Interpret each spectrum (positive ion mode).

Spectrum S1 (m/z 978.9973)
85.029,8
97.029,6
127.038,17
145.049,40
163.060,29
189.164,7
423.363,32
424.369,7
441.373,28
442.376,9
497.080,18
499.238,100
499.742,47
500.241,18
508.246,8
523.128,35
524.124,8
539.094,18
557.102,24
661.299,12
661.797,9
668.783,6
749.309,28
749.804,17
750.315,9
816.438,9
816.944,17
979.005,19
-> Precursor loses C6H10O5 to 816.944. Fragments with one fitting formula: 97.029 C5H5O2+. Observed at 5.7 min.

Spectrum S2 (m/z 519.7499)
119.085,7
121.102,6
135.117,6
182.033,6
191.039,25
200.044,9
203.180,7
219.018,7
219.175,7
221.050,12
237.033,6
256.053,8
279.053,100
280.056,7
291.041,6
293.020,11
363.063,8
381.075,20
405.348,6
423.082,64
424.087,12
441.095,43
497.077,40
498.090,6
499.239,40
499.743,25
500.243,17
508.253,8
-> Precursor loses HF to 499.743. Fragments with one fitting formula: 135.117 C10H15+, 119.085 C9H11+. Observed at 5.7 min.

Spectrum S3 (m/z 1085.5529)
127.039,10 C6H7O3+
141.018,9 C6H5O4+
145.049,34 C6H9O4+
159.028,4 C6H7O5+
163.060,14 C6H11O5+
177.039,2
177.164,3
189.163,3
201.163,4 C15H21+
203.179,5 C15H23+
205.158,4
217.195,9 C16H25+
229.194,2
321.081,3
365.320,5 C27H41+
405.352,23 C30H45+
406.356,7
423.362,100 C30H47O+
424.366,32
425.369,5
441.373,5 C30H49O2+
549.393,3
567.404,14
568.408,5
581.384,6
582.387,2
599.395,10 C36H55O7+
600.398,4
-> Likely CC1=C(O)C(=O)CC(OC2CC(C)(C)CC3C4=CCC5C6(C)CCC(OC7OC(C(=O)O)C(O)C(O)C7OC7OC(CO)C(O)C(O)C7OC7OC(CO)C(O)C(O)C7O)C(C)(CO)C6CCC5(C)C4(C)CCC23C)O1 or a close isomer (C54H84O22, [M+H]+). Class: Prenol lipids. Estimated probability 0.70. Observed at 6.0 min.
Possible structures for C54H84O22 [M+H]+ (probability): CC1=C(O)C(=O)CC(OC2CC(C)(C)CC3C4=CCC5C6(C)CCC(OC7OC(C(=O)O)C(O)C(O)C7OC7OC(CO)C(O)C(O)C7OC7OC(CO)C(O)C(O)C7O)C(C)(CO)C6CCC5(C)C4(C)CCC23C)O1, p=0.70; CC1=C(O)C(=O)CC(OC23CCC(C)(C)CC2C2=CCC4C5(C)CCC(OC6OC(C(=O)O)C(O)C(O)C6OC6OC(CO)C(O)C(O)C6OC6OC(CO)C(O)C(O)C6O)C(C)(CO)C5CCC4(C)C2(C)CC3C)O1, p=0.07; something else, p=0.23

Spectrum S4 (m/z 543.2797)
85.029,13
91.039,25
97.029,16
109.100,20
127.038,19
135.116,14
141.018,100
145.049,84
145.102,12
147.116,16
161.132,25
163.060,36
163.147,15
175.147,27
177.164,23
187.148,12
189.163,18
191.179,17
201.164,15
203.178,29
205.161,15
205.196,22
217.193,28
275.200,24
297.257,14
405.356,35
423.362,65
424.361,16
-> Fragments with one fitting formula: 163.147 C12H19+, 161.132 C12H17+, 145.102 C11H13+, 135.116 C10H15+, 97.029 C5H5O2+, 91.039 C3H7O3+, 85.029 C4H5O2+. Observed at 6.0 min.

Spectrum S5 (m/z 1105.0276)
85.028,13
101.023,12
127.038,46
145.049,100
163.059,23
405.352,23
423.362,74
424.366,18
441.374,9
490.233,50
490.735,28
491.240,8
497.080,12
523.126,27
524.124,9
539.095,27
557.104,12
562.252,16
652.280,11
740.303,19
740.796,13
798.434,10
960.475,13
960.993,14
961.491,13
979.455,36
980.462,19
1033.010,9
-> Fragments with one fitting formula: 101.023 C4H5O3+, 85.028 C4H5O2+. Observed at 6.0 min.

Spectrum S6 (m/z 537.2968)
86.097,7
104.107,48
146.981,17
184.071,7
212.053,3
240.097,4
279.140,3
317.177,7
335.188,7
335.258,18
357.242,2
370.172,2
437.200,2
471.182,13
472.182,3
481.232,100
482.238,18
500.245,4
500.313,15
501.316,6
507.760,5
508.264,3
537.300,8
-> Precursor loses C4H8 to 481.232. Fragments with one fitting formula: 104.107 C5H14NO+. Observed at 6.5 min.

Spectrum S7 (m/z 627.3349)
185.042,7 C6H10NaO5+
203.052,18 C6H12NaO6+
447.268,42 C24H40NaO6+
448.275,11
465.282,53 C24H42NaO7+
466.287,22
542.003,5
623.032,4
624.031,33
625.030,4
627.337,100 C30H52NaO12+ precursor
-> C30H52NaO12+; most likely C30H52O12 as [M+Na]+. No structure assigned. Estimated probability 0.84. Observed at 7.0 min.
Possible structures for C30H52O12 [M+Na]+ (probability): CCCCCC=CCC=CCCCCCCCC(=O)OCC1(OC2OC(CO)C(O)C(O)C2O)OC(CO)C(O)C1O, p=0.18; CCCCCC=CCC=CCCCCCCCC(=O)OC1C(O)C(CO)OC1(CO)OC1OC(CO)C(O)C(O)C1O, p=0.09; CCCCCC=CCC=CCCCCCCCC(=O)OCC1OC(OC2(CO)OC(CO)C(O)C2O)C(O)C(O)C1O, p=0.09; CCCCCC=CCC=CCCCCCCCC(=O)C1(O)C(O)C(CO)OC(OC2(CO)OC(CO)C(O)C2O)C1O, p=0.04; something else, p=0.60

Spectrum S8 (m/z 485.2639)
93.071,2
95.085,3 C7H11+
109.100,2
148.996,33 C2H7NaO4P+
167.006,4
176.993,2 C3H7NaO5P+
184.073,2
223.033,6 C5H13NaO6P+
337.276,21
338.279,2
342.303,2
359.252,2
377.266,15
378.274,2
439.218,3
457.237,2
467.256,2
485.263,100 C23H43NaO7P+ precursor
-> Tentatively CCCCCC=CCC=CCCCCCCCC(=O)OCC(O)COP(=O)(O)OCC or a related isomer (C23H43O7P, [M+Na]+). Class: Glycerophospholipids. Estimated probability 0.56. Observed at 7.5 min.
Possible structures for C23H43O7P [M+Na]+ (probability): CCCCCC=CCC=CCCCCCCCC(=O)OCC(O)COP(=O)(O)OCC, p=0.56; CCCCCC=CCC=CCCCCCCCC(=O)OC(CO)COP(=O)(O)OCC (in silico), p=0.05; something else, p=0.39

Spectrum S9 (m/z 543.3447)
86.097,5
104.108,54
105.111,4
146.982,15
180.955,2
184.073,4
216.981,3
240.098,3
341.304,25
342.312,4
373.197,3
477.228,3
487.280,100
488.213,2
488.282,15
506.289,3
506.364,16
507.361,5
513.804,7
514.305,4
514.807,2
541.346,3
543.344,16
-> Precursor loses C4H8 to 487.280. Fragments with one fitting formula: 104.108 C5H14NO+, 86.097 C5H12N+. Observed at 7.7 min.

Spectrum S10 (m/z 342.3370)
283.264,100 C18H35O2+
284.268,17
342.337,8 C21H44NO2+ precursor
-> Likely hexadecanoylcholine, CCCCCCCCCCCCCCCC(=O)OCC[N+](C)(C)C or a close isomer (C21H44NO2, [M]+). Estimated probability 0.73. Observed at 7.9 min.
Possible structures for C21H44NO2 [M]+ (probability): hexadecanoylcholine, CCCCCCCCCCCCCCCC(=O)OCC[N+](C)(C)C, p=0.73; something else, p=0.27

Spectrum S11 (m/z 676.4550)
184.073,100 C5H15NO4P+
185.076,6
532.413,4 C29H59NO5P+
535.396,10 C32H55O6+
536.401,4
537.408,4
676.456,18 C35H67NO9P+ precursor
-> Likely the lipid PS O-29:2 (C35H66NO9P, [M+H]+). Estimated probability 0.85. Observed at 8.1 min.

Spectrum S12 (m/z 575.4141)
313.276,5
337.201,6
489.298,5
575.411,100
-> Tentative composition C29H60NaO9+. Another ion of the same compound would help confirm this. Observed at 8.2 min.

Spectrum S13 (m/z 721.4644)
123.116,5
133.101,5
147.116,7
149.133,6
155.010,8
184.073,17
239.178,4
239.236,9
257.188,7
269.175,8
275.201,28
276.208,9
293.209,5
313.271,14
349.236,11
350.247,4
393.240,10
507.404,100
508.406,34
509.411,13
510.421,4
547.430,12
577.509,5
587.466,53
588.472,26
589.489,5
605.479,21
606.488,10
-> Fragments with one fitting formula: 149.133 C11H17+, 147.116 C11H15+. Observed at 8.5 min.

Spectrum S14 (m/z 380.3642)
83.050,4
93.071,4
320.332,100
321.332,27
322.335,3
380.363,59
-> Tentative formulas, best first: C23H46N3O+ (66% of fragment height). Observed at 8.8 min.

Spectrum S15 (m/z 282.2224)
116.104,2
134.096,75 C9H12N+
135.099,5
169.086,2
210.128,8 C15H16N+
211.135,9 C15H17N+•
212.136,3
282.221,100 C20H28N+ precursor
-> [M+H]+ of C20H27N; best candidate, uncertain: N-phenyl-4-(2,4,4-trimethylpentan-2-yl)aniline, CC(C)(C)CC(C)(C)c1ccc(Nc2ccccc2)cc1. Class: Benzene and substituted derivatives. Estimated probability 0.58. Observed at 8.8 min.
Possible structures for C20H27N [M+H]+ (probability): N-phenyl-4-(2,4,4-trimethylpentan-2-yl)aniline, CC(C)(C)CC(C)(C)c1ccc(Nc2ccccc2)cc1, p=0.58; DBDPA, CC(C)(C)c1ccc(Nc2ccc(C(C)(C)C)cc2)cc1, p=0.10; 4-(2-methylheptan-2-yl)-N-phenylaniline, CCCCCC(C)(C)c1ccc(Nc2ccccc2)cc1, p=0.06; something else, p=0.26

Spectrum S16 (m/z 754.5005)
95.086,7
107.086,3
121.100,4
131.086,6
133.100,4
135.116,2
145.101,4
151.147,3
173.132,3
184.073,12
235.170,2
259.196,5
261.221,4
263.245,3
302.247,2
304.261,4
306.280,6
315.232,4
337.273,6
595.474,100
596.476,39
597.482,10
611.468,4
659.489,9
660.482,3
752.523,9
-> Ion formula C41H73NO9P+; adduct and structure open. Observed at 8.9 min.

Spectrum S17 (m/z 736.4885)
155.007,5
184.075,21 C12H10NO+
195.137,8 C12H19O2+
275.205,5
302.254,14
303.247,6
304.263,61 C20H34NO+
305.265,12
306.278,100 C20H36NO+
307.284,21
308.292,5
333.242,6 C21H33O3+
337.276,5
521.422,36
522.425,9
561.451,5 C35H61O5+
595.475,25
596.477,10
597.477,7
601.489,10
602.480,6
619.502,7
733.450,7
-> Tentative composition C41H71NO8P+. Class: Glycerophospholipids. A better scan would help confirm this. Estimated probability 0.84. Observed at 8.9 min.

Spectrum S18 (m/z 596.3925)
88.040,5 C3H6NO2+
106.050,5 C3H8NO3+
109.103,5
155.010,11 C3H8O5P+
173.019,9
242.044,4
411.384,100 C26H51O3+
412.384,18
413.383,7
424.377,11 C26H50NO3+
491.347,6 C26H52O6P+
-> Likely the lipid LPS 23:0 (C29H58NO9P, [M+H]+). Estimated probability 0.85. Observed at 9.4 min.

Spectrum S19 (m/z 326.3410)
85.030,5
284.295,11 C18H38NO+
326.342,100 C21H44NO+ precursor
-> C21H44NO+; most likely C21H43NO as [M+H]+. No structure assigned. A better scan would help confirm this. Estimated probability 0.82. Observed at 9.7 min.

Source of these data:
Source given for the study: food metagenome
MS platform: maXis
Preparation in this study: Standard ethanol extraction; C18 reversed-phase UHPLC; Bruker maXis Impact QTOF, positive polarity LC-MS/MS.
Extract: ethanol
Method: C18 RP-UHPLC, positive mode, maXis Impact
Project: GFOP - Food - Plate11 grain nut
